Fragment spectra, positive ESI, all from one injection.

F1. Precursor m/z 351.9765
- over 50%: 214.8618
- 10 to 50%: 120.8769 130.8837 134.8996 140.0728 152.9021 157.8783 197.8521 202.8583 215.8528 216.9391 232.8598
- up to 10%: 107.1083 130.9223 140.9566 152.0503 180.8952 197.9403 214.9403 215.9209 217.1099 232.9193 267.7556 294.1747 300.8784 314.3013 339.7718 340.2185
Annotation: Reads as inorganic or metal-containing ion. Elutes at 0.6 min.

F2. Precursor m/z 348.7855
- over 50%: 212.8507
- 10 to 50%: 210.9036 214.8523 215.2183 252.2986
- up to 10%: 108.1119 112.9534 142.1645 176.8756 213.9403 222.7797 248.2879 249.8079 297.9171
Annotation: Reads as inorganic or metal-containing ion. Elutes at 1.9 min.

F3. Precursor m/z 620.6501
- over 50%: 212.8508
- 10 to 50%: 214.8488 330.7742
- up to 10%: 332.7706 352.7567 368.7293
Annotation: Reads as inorganic or metal-containing ion. Elutes at 2.1 min.

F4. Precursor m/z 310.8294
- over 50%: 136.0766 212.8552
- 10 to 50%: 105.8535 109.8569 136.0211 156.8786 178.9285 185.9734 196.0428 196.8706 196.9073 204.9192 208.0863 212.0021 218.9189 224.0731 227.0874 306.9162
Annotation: Reads as inorganic or metal-containing ion. Elutes at 2.1 min.

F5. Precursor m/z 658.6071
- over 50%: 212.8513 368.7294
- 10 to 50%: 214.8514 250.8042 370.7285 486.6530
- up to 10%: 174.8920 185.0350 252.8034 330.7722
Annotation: Reads as inorganic or metal-containing ion. Elutes at 2.1 min.

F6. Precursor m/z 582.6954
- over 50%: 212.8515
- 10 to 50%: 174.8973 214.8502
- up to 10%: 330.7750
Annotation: Reads as inorganic or metal-containing ion. Elutes at 2.2 min.

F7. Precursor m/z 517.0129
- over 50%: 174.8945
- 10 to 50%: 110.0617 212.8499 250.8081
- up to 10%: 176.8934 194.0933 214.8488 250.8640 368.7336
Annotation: Reads as inorganic or metal-containing ion. Elutes at 2.3 min.

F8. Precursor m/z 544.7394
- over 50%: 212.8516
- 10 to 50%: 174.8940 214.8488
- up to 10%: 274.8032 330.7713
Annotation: Reads as inorganic or metal-containing ion. Elutes at 2.4 min.

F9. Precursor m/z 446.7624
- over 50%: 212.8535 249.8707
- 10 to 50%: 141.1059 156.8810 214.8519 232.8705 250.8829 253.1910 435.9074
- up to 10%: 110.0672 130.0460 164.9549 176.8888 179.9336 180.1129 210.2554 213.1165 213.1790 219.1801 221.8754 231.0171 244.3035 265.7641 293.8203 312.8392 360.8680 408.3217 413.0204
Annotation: Reads as inorganic or metal-containing ion. Elutes at 2.5 min.

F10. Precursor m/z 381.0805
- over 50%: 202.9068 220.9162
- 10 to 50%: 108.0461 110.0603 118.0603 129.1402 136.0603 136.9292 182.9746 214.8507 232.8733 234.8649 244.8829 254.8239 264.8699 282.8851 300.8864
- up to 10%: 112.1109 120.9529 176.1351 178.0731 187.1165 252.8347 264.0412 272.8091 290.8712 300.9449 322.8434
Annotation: Reads as inorganic or metal-containing ion. Elutes at 3.5 min.

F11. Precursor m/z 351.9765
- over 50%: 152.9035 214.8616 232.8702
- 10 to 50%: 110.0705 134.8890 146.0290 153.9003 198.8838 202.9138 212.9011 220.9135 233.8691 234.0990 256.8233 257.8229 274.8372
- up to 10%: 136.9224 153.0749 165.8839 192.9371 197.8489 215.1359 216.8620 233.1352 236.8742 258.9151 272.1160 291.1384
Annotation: Reads as inorganic or metal-containing ion. Elutes at 3.7 min.

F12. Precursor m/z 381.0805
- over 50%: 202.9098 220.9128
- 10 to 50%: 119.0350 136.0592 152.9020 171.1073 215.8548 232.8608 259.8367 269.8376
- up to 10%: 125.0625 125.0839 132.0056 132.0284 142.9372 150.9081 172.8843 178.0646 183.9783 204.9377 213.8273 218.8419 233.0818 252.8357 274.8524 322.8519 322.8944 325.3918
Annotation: Reads as inorganic or metal-containing ion. Elutes at 4.0 min.

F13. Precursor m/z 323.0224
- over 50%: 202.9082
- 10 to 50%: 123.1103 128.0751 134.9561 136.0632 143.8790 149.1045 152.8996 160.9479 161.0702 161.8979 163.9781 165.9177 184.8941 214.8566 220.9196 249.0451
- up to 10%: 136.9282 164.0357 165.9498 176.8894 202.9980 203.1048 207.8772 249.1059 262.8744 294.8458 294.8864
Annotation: Reads as inorganic or metal-containing ion. Elutes at 4.4 min.

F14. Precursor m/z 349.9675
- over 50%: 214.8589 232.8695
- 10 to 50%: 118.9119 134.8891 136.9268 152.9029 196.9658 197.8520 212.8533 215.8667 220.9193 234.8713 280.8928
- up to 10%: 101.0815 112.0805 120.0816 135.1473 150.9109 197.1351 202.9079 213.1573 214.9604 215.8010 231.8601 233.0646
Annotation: Reads as inorganic or metal-containing ion. Elutes at 4.7 min.

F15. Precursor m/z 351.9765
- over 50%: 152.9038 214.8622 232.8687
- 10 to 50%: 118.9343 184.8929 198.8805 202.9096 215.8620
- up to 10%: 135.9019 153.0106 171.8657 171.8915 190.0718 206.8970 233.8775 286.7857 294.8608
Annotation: Reads as inorganic or metal-containing ion. Elutes at 5.2 min.

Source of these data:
Instrument: 6530 QTOF
Sample metadata: run type: blank
Dataset: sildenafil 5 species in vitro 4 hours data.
